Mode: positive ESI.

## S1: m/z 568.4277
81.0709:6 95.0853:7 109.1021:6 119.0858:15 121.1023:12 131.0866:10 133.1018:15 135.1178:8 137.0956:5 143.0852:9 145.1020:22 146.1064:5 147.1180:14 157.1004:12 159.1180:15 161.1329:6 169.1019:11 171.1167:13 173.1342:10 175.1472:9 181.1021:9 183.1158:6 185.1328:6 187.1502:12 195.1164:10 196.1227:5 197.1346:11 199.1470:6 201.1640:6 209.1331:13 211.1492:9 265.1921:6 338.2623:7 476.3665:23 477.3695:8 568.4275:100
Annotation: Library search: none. Formula: undetermined. Small ions: 171.1167 C13H15+, 169.1019 C13H13+, 161.1329 C12H17+, 143.0852 C11H11+, 133.1018 C10H13+, 119.0858 C9H11+, 95.0853 C7H11+. Elutes at 8.5 min.

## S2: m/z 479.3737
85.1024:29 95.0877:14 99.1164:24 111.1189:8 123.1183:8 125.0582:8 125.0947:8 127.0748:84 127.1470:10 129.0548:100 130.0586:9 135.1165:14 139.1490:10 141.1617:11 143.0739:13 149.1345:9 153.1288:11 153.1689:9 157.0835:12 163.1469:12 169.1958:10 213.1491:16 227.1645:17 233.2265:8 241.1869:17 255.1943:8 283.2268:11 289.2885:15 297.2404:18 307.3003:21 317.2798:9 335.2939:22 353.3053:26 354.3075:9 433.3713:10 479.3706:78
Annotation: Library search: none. Formula: undetermined. Small ions: 169.1958 C12H25+, 135.1165 C10H15+, 129.0548 C6H9O3+. Elutes at 8.5 min.

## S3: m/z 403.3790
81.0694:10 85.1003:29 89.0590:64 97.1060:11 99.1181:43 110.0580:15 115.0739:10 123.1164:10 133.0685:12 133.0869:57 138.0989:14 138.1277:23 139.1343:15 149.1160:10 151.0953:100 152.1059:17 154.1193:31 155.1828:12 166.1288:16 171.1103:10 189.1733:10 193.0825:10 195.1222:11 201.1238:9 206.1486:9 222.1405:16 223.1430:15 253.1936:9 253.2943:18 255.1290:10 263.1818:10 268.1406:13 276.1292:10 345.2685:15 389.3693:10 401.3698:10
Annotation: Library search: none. Formula: undetermined. Small ions: 138.1277 C9H16N+, 81.0694 C6H9+. Elutes at 8.5 min.

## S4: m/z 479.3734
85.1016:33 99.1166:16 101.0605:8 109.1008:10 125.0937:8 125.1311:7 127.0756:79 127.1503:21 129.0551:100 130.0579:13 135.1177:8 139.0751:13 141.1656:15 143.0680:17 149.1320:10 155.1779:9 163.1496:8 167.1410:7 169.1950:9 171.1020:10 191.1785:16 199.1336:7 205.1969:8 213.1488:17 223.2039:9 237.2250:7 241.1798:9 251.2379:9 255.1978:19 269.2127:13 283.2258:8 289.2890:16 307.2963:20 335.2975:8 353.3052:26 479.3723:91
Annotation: Ion formula probably C29H51O5+. This scan alone may not settle the call. (p = 0.77). Elutes at 8.6 min.
Fragment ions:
- 85.1016 C6H13+
- 99.1166 C7H15+
- 101.0605 C5H9O2+
- 109.1008 C8H13+
- 127.0756 C7H11O2+
- 129.0551 C6H9O3+
- 135.1177 C10H15+
- 139.0751 C8H11O2+
- 149.1320 C11H17+
- 169.1950 C12H25+
- 171.1020 C9H15O3+
- 199.1336 C11H19O3+
- 213.1488 C12H21O3+
- 241.1798 C14H25O3+
- 251.2379 C17H31O+
- 289.2890 C21H37+
- 353.3052 C22H41O3+
- 479.3723 C29H51O5+ precursor

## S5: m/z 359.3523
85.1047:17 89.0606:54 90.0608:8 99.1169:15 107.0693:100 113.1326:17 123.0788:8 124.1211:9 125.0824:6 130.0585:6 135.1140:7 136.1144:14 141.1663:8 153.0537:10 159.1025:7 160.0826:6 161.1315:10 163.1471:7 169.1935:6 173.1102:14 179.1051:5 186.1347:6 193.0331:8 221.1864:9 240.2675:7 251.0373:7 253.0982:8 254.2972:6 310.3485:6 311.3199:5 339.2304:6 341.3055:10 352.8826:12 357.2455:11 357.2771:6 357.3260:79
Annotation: Composition C22H47O3+; not identified further. This scan alone may not settle the call. Elutes at 8.6 min.

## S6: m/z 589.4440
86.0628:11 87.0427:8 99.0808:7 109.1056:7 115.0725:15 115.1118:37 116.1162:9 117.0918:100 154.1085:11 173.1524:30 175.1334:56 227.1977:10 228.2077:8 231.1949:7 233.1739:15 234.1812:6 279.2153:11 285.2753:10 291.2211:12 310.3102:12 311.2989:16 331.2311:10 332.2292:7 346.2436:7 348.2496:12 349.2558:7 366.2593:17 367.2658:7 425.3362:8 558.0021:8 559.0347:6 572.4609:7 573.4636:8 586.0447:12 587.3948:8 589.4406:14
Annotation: Ion formula probably C36H61O6+. This scan alone may not settle the call. Elutes at 8.6 min.

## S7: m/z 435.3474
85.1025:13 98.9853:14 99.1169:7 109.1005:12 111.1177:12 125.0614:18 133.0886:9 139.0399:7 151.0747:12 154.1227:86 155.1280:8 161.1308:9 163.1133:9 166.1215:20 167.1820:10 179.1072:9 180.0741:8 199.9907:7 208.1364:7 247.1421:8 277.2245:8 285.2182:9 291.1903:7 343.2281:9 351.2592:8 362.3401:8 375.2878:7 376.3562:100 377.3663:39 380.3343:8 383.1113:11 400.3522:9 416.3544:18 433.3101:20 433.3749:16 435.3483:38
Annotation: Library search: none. Formula: undetermined. Small ions: 154.1227 C9H16NO+, 99.1169 C7H15+. Elutes at 8.6 min.

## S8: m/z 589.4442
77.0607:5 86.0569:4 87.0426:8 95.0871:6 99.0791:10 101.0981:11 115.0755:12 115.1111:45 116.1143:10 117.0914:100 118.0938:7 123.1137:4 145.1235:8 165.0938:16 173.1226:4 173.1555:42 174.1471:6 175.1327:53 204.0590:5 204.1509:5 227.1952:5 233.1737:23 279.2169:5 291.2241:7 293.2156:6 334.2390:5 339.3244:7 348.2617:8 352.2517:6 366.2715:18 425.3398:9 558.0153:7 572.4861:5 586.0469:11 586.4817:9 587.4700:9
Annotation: Ion formula probably C36H61O6+. This scan alone may not settle the call. (p = 0.84). Elutes at 8.6 min.
Fragment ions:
- 77.0607 C3H9O2+
- 115.0755 C6H11O2+
- 115.1111 C7H15O+
- 117.0914 C6H13O2+
- 175.1327 C9H19O3+
- 279.2169 C14H31O5+

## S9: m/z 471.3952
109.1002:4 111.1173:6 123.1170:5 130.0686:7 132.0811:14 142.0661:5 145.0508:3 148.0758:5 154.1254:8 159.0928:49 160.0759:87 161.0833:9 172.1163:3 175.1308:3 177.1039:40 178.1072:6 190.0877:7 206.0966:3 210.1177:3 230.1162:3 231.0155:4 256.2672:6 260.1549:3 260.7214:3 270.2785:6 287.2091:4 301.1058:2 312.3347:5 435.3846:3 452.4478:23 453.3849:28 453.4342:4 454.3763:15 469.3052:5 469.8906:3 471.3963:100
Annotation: Tentatively N-arachinoyl-5-hydroxytryptamide, CCCCCCCCCCCCCCCCCCCC(=O)NCCc1c[nH]c2ccc(O)cc12 or a related isomer (C30H50N2O2, [M+H]+). This scan alone may not settle the call. (p = 0.68). Elutes at 8.6 min.
Candidates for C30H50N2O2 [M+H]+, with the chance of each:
- 0.31 N-arachinoyl-5-hydroxytryptamide, CCCCCCCCCCCCCCCCCCCC(=O)NCCc1c[nH]c2ccc(O)cc12
- 0.69 none of these
Fragment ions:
- 111.1173 C8H15+
- 123.1170 C9H15+
- 132.0811 C9H10N+
- 142.0661 C10H8N+
- 148.0758 C9H10NO+
- 159.0928 C10H11N2+
- 160.0759 C10H10NO+
- 270.2785 C17H36NO+
- 453.3849 C30H49N2O+ (H2O lost)
- 471.3963 C30H51N2O2+ precursor

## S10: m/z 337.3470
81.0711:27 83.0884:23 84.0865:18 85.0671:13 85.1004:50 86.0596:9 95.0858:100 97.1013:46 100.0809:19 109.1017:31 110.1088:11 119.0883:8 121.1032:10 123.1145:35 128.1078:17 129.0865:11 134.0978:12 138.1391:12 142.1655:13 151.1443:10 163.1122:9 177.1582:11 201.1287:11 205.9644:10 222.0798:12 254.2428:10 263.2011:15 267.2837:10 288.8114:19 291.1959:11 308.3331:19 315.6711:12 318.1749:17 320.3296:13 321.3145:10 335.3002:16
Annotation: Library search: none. Formula: undetermined. Small ions: 109.1017 C8H13+, 97.1013 C7H13+, 95.0858 C7H11+, 86.0596 C4H8NO+. Elutes at 8.6 min.

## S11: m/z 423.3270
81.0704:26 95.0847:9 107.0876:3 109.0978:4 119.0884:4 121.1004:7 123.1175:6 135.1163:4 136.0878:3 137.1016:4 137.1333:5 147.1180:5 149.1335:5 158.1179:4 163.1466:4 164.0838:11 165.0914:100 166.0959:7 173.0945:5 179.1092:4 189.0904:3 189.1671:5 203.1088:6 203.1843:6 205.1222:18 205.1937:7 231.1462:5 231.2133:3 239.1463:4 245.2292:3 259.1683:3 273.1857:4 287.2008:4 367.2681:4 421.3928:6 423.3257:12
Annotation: Composition C29H43O2+; not identified further. This scan alone may not settle the call. (p = 0.94). Elutes at 8.6 min.
Candidates, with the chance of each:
- 0.27 Vatiquinone, CC(C)=CCCC(C)=CCCC(C)=CCCC(C)(O)CCC1=C(C)C(=O)C(C)=C(C)C1=O as [M+H-H2O]+
- 0.23 CC(C)=CCCC(C)=CC=CC(C)=CCCC1(C)CCc2c(C)c(O)c(C)c(C)c2O1 as [M+H]+
- 0.50 none of these
Fragment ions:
- 81.0704 C6H9+
- 95.0847 C7H11+
- 121.1004 C9H13+
- 123.1175 C9H15+
- 137.1333 C10H17+
- 147.1180 C11H15+
- 149.1335 C11H17+
- 164.0838 C10H12O2+•
- 165.0914 C10H13O2+
- 205.1222 C13H17O2+
- 273.1857 C18H25O2+
- 423.3257 C29H43O2+ precursor

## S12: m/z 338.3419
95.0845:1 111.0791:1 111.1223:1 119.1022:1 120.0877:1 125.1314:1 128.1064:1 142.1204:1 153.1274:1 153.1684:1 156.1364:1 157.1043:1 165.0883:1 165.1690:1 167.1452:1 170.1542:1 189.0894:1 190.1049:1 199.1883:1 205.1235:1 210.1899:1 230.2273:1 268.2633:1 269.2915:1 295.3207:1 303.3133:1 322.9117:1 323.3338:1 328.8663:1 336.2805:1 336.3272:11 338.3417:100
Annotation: Ion C22H44NO+, likely [M+H]+ of C22H43NO; structure open. Elutes at 8.7 min.

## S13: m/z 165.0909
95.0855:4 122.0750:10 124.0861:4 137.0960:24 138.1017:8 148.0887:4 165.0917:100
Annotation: Ion C10H13O2+, likely [M+H]+ of C10H12O2; structure open. (p = 0.90). Elutes at 8.7 min.
Fragment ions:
- 95.0855 C7H11+ (C3H2O2 lost)
- 137.0960 C9H13O+ (CO lost)
- 148.0887 C10H12O+•
- 165.0917 C10H13O2+ precursor

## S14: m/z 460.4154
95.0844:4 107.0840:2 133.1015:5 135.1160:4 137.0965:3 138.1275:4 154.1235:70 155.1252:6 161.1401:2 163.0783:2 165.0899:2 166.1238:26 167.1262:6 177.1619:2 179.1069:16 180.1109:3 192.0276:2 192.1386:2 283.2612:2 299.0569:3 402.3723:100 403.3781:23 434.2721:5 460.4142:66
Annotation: Tentatively N-Docosanoyltyramine, CCCCCCCCCCCCCCCCCCCCCC(=O)NCCc1ccc(O)cc1 or a related isomer (C30H53NO2, [M+H]+). This scan alone may not settle the call. (p = 0.52). Elutes at 8.7 min.
Candidates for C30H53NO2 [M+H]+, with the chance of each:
- 0.14 N-Docosanoyltyramine, CCCCCCCCCCCCCCCCCCCCCC(=O)NCCc1ccc(O)cc1
- 0.86 none of these
Fragment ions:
- 133.1015 C10H13+
- 138.1275 C9H16N+
- 154.1235 C9H16NO+
- 166.1238 C10H16NO+
- 179.1069 C11H15O2+
- 402.3723 C27H48NO+ (C3H6O lost)
- 460.4142 C30H54NO2+ precursor

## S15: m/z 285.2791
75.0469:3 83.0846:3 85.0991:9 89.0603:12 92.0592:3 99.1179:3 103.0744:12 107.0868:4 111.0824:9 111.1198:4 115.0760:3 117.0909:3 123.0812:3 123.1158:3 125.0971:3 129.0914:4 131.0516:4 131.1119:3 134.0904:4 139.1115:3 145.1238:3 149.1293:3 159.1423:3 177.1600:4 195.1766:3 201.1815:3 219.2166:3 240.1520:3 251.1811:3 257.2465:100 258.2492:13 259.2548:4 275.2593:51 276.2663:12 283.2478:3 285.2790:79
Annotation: Composition C18H37O2+; not identified further. This scan alone may not settle the call. Elutes at 8.7 min.

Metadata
Organism: Homo sapiens
Instrument: maXis impact HD
Material: stool (fecal swab)
Method: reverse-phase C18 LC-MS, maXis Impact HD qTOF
Extract: 90% ethanol-water
Dataset: American Gut Phase 1 - Metabolomics
